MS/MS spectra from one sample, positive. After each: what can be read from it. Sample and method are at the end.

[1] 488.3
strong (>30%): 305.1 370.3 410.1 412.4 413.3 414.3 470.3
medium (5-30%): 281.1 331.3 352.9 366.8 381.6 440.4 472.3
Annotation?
Best ion formula, uncertain: C24H42NO7S+. The call may need more than this one scan. Observed at 174 s.

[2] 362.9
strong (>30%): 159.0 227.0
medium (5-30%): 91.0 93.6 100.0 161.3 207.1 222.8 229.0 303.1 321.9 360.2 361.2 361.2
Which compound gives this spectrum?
Likely inorganic or metal-containing ion. This scan alone may not settle the call. Observed at 747 s.

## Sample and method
Sample origin: Cyanobacteria
Instrument: maXis
Preparation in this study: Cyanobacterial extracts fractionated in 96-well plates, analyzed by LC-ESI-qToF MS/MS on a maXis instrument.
Method: LC-ESI-qToF MS/MS, maXis
Project: Cyanobacteria
